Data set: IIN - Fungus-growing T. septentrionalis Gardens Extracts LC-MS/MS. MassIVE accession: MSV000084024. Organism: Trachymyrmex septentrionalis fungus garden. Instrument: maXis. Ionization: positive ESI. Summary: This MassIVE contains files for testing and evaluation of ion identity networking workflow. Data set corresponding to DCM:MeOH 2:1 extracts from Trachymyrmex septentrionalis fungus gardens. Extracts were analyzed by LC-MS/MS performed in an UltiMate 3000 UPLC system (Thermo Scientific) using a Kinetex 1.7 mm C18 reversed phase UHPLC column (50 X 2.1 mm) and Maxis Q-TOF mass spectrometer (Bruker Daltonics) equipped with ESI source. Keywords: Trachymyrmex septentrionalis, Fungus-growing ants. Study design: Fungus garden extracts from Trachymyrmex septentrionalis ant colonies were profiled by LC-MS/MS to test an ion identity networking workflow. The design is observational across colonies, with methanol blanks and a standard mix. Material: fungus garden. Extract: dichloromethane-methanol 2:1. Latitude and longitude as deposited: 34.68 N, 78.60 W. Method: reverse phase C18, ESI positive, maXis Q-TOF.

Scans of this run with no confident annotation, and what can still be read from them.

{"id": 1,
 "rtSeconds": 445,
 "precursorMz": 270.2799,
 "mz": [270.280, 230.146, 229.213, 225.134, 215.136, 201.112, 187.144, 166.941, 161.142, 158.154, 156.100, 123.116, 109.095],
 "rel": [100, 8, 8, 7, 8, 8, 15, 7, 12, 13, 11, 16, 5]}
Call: Ion formula C17H36NO+; adduct and structure open. This scan alone may not settle the call.

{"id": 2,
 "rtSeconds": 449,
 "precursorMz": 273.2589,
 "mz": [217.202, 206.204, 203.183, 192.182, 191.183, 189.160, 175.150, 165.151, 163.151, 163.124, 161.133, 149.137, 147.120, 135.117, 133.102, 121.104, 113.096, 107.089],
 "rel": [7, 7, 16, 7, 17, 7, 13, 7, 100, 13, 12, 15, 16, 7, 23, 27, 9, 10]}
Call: Ion formula probably C20H33+. Some main peaks are unassigned, so the spectrum may be mixed.

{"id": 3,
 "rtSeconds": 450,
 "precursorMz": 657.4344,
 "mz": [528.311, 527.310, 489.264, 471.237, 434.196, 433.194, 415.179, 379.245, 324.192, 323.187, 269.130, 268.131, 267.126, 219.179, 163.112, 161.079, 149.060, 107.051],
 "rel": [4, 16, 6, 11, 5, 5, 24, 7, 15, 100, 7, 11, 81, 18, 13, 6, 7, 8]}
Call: [M+H]+ of C39H60O8; best candidate, uncertain: CC(C)(C)c1cc(CCC(=O)OCC(CO)(CO)COC(=O)CCc2cc(C(C)(C)C)c(O)c(C(C)(C)C)c2)cc(C(C)(C)C)c1O.

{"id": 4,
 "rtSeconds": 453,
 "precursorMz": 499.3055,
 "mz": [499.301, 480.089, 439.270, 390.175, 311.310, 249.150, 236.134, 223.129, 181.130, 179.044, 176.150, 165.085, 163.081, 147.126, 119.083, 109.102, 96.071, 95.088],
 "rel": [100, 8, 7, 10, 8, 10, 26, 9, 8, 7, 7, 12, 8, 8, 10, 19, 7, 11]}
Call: Ion formula probably C28H44NaO6+. The call may need more than this one scan.

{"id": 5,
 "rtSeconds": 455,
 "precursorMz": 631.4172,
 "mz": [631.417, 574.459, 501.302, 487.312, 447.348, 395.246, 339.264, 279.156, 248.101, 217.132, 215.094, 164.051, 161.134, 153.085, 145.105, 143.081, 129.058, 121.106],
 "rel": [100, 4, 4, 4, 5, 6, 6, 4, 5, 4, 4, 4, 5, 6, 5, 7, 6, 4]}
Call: Ion formula probably C35H60NaO8+. This ion alone may not settle the call.

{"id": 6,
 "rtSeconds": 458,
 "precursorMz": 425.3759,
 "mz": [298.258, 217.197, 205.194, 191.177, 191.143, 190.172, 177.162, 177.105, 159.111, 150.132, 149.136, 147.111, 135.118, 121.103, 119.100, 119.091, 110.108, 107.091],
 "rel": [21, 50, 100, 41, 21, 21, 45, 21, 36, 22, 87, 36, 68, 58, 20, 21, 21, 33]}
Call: Ion formula probably C30H49O+. Some main peaks are unassigned, so the spectrum may be mixed.

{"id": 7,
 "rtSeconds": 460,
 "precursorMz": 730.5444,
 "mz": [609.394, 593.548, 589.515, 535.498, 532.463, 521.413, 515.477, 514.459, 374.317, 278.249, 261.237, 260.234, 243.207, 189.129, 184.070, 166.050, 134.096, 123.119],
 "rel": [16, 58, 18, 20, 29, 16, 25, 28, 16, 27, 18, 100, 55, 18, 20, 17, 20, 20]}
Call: Low-mass fragments fit 134.096 C9H12N+. No formula scored well. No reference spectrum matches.

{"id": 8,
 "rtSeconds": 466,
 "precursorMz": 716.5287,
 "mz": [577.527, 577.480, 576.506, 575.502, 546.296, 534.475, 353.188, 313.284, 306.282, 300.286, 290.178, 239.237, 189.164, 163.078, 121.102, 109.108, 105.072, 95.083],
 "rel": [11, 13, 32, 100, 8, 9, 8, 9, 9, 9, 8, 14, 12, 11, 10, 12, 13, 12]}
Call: Low-mass fragments fit 121.102 C9H13+. No formula scored well. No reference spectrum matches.
